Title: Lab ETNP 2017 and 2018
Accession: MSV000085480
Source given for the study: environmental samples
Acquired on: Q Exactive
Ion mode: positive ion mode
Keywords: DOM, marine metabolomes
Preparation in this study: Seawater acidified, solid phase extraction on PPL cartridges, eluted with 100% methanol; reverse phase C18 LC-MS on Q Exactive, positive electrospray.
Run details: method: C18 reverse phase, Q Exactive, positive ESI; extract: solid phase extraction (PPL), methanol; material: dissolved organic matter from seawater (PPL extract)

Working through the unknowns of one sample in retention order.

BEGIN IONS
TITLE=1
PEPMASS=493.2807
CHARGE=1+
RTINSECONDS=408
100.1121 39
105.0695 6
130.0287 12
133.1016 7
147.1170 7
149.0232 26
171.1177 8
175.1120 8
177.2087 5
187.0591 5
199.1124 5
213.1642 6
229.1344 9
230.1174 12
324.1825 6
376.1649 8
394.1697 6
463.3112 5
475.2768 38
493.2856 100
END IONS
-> Small ions: 147.1170 C11H15+, 133.1016 C10H13+, 105.0695 C8H9+, 100.1121 C6H14N+. No confident formula. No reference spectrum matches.

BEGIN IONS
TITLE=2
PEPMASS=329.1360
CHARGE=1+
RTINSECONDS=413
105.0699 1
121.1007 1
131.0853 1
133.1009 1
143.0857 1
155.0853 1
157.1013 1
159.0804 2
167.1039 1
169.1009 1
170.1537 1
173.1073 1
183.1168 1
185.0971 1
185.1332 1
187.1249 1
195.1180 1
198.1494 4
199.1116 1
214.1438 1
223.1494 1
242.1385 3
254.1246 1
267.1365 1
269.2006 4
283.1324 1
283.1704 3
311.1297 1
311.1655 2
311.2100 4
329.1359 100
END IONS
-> Tentative composition C17H22NaO5+.

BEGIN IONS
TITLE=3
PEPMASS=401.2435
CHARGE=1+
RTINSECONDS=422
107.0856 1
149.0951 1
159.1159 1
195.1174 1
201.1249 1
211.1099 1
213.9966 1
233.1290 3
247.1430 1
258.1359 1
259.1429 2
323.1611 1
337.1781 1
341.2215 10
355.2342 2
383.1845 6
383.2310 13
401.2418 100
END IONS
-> Losses from the precursor: C2H4O2 to 341.2215. Small ions: 107.0856 C8H11+. No confident formula. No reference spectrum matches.

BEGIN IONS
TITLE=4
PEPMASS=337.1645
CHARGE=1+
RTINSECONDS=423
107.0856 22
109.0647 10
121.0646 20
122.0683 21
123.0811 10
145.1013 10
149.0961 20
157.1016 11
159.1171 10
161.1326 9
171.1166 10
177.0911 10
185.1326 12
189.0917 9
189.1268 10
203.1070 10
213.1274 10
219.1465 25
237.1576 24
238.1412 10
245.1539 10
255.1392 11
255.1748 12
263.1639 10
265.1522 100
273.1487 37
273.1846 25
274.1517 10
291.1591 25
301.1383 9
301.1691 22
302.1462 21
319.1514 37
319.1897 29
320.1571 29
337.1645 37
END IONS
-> Tentative composition C18H25O6+.

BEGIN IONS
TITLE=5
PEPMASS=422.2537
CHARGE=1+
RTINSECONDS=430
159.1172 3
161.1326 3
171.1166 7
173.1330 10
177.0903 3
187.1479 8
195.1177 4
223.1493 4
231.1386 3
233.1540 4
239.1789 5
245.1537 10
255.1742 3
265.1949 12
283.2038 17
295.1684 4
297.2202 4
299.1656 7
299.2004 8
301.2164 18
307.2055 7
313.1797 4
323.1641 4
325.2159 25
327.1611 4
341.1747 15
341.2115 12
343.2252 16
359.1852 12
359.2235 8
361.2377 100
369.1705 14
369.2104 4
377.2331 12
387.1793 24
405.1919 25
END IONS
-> Likely formula C23H32O6 ([M+NH4]+, ion C23H36NO6+).
Annotated peaks: 377.2331 C22H33O5+ (CH3NO lost); 361.2377 C22H33O4+ (CH3NO2 lost); 359.1852 C21H27O5+ (C2H9NO lost); 341.2115 C22H29O3+ (CH7NO3 lost); 341.1747 C21H25O4+ (C2H11NO2 lost); 325.2159 C22H29O2+ (CH7NO4 lost); 307.2055 C22H27O+; 301.2164 C20H29O2+; 299.2004 C20H27O2+; 297.2202 C21H29O+; 265.1949 C20H25+; 245.1537 C16H21O2+; 239.1789 C18H23+; 195.1177 C15H15+; 187.1479 C14H19+; 173.1330 C13H17+; 171.1166 C13H15+

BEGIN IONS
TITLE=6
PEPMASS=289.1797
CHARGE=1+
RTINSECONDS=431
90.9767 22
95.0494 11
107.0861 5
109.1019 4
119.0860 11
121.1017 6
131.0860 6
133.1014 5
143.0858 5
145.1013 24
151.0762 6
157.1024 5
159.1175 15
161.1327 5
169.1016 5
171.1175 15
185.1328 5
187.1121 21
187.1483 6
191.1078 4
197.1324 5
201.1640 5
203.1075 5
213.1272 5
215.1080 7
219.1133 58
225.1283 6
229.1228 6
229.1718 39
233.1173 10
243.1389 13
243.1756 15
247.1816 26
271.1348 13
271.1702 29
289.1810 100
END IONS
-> Tentative composition C18H25O3+.

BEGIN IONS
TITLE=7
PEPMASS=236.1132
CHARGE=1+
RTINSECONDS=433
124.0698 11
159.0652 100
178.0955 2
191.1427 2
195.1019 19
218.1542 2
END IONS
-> Tentatively triacetin, CC(=O)OCC(COC(C)=O)OC(C)=O or a related isomer (C9H14O6, [M+NH4]+).
Candidates for C9H14O6 [M+NH4]+, with the chance of each: triacetin, CC(=O)OCC(COC(C)=O)OC(C)=O: 49%; not listed: 51%
Annotated peaks: 159.0652 C7H11O4+ (C2H7NO2 lost)

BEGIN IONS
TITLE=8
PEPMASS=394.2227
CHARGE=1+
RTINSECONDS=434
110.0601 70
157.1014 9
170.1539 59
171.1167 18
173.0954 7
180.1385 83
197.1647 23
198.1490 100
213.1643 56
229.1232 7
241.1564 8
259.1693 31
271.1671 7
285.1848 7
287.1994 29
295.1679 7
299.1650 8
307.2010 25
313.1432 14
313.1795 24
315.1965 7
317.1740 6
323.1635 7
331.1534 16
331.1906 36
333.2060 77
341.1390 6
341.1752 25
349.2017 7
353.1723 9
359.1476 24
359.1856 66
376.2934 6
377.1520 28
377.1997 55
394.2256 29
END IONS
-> Tentative composition C21H32NO6+.
Annotated peaks: 394.2256 C21H32NO6+ (precursor); 359.1856 C21H27O5+ (H2O + NH3 lost); 349.2017 C20H29O5+ (CH3NO lost); 341.1752 C21H25O4+ (2 H2O + NH3 lost); 333.2060 C20H29O4+ (CH3NO2 lost); 331.1906 C20H27O4+ (CH5NO2 lost); 331.1534 C19H23O5+ (C2H9NO lost); 323.1635 C21H23O3+ (H9NO3 lost); 317.1740 C19H25O4+ (C2H7NO2 lost); 315.1965 C20H27O3+ (CH5NO3 lost); 313.1795 C20H25O3+ (CH7NO3 lost); 313.1432 C19H21O4+ (C2H11NO2 lost); 299.1650 C19H23O3+ (C2H9NO3 lost); 287.1994 C19H27O2+; 285.1848 C19H25O2+; 259.1693 C17H23O2+; 229.1232 C15H17O2+; 213.1643 C16H21+; 198.1490 C11H20NO2+; 180.1385 C11H18NO+; 173.0954 C12H13O+; 171.1167 C13H15+; 170.1539 C10H20NO+; 157.1014 C12H13+

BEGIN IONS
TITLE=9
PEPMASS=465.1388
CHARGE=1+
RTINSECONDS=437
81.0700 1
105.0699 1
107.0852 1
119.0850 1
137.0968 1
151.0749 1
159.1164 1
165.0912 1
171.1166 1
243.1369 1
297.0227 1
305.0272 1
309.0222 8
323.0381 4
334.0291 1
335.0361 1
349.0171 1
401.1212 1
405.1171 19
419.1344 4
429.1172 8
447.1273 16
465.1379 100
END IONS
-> Losses from the precursor: H2O to 447.1273, 2 H2O to 429.1172, C2H4O2 to 405.1171. Small ions: 107.0852 C8H11+, 105.0699 C8H9+. Tentative formulas, best first: C21H22N4NaO7+ (85% of fragment height). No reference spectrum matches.

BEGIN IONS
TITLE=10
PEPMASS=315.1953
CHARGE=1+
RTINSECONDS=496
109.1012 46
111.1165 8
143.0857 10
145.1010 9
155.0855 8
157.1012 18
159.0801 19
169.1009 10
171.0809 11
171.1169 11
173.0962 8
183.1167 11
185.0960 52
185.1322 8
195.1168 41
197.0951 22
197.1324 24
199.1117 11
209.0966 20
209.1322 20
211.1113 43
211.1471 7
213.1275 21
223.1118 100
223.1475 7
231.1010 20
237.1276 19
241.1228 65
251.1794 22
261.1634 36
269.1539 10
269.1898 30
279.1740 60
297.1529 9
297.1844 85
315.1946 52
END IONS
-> Ion formula C20H27O3+; adduct and structure open.
Annotated peaks: 315.1946 C20H27O3+ (precursor); 297.1844 C20H25O2+ (H2O lost); 279.1740 C20H23O+ (2 H2O lost); 269.1898 C19H25O+ (CH2O2 lost); 269.1539 C18H21O2+ (C2H6O lost); 261.1634 C20H21+ (3 H2O lost); 251.1794 C19H23+ (CH2O2 + H2O lost); 241.1228 C16H17O2+ (C4H10O lost); 237.1276 C17H17O+ (C3H10O2 lost); 231.1010 C14H15O3+ (C6H12 lost); 223.1475 C17H19+ (C3H8O3 lost); 213.1275 C15H17O+; 211.1471 C16H19+; 211.1113 C15H15O+; 209.1322 C16H17+; 199.1117 C14H15O+; 197.1324 C15H17+; 197.0951 C14H13O+; 195.1168 C15H15+; 185.1322 C14H17+; 185.0960 C13H13O+; 183.1167 C14H15+; 173.0962 C12H13O+; 171.1169 C13H15+; 171.0809 C12H11O+; 169.1009 C13H13+; 159.0801 C11H11O+; 157.1012 C12H13+; 155.0855 C12H11+; 145.1010 C11H13+; 143.0857 C11H11+; 111.1165 C8H15+; 109.1012 C8H13+

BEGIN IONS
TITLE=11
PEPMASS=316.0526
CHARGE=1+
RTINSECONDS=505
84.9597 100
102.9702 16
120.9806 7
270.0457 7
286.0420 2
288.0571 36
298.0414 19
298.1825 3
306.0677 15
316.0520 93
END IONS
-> Losses from the precursor: H2O to 298.0414, CO to 288.0571. No confident formula. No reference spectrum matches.

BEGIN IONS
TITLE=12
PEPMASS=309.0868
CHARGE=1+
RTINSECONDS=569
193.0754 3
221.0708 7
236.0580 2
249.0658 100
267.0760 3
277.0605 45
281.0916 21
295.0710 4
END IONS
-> Tentative composition C17H13N2O4+.
Candidates for C17H12N2O4 [M+H]+, with the chance of each: COC(=O)C1(O)c2ccccc2N=C2C(=O)c3ccccc3N21: 14%; not listed: 86%
Annotated peaks: 281.0916 C16H13N2O3+ (CO lost); 277.0605 C16H9N2O3+ (CH4O lost); 249.0658 C15H9N2O2+ (C2H4O2 lost); 221.0708 C14H9N2O+ (C3H4O3 lost)

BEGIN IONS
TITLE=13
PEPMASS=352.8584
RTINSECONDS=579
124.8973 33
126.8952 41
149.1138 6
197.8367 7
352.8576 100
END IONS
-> Reads as inorganic or metal-containing ion.

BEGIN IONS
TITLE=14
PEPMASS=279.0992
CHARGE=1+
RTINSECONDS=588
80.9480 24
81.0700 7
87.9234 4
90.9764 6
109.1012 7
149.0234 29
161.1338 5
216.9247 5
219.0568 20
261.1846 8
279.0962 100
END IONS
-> Small ions: 109.1012 C8H13+, 81.0700 C6H9+. No confident formula. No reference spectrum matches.

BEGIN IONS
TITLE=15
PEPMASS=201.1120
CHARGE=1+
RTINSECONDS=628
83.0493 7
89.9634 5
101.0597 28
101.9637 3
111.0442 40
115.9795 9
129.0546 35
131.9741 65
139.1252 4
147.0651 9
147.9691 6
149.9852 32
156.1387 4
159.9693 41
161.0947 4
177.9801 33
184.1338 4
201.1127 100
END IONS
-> Ion formula C10H17O4+; adduct and structure open. Possibly formed in the source.
